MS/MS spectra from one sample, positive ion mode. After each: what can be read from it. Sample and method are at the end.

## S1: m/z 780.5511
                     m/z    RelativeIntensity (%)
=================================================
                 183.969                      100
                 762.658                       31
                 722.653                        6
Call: Best ion formula, uncertain: C44H79NO8P+. Much of the strong signal is not assigned to this ion. Eluted at 995 s.

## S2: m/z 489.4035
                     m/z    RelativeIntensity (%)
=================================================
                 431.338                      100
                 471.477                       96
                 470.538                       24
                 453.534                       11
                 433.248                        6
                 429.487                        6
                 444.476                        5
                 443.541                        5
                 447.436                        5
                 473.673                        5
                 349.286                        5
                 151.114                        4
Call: Best ion formula, uncertain: C30H53N2O3+. A better scan would help confirm this. Eluted at 987 s.

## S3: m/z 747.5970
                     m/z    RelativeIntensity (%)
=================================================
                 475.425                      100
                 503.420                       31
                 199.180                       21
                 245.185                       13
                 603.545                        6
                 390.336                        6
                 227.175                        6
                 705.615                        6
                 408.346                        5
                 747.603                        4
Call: Formula candidates: C41H84N2O7P+, score 0.37; C43H79N4O6+, score 0.10. Eluted at 994 s.

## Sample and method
Source given for the study: soil microbial community
MS platform: LTQ Orbitrap Velos Pro
Preparation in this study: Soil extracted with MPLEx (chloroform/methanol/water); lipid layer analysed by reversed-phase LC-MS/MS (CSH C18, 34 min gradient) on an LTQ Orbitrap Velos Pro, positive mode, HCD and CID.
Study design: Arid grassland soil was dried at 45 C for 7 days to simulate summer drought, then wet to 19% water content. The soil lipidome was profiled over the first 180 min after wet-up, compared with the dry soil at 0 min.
This injection: treatment: rewetting with water to 19% gravimetric water; time: 30 min after wet-up; material: arid grassland soil; method: LC-MS/MS positive mode, reversed-phase lipidomics
Dataset: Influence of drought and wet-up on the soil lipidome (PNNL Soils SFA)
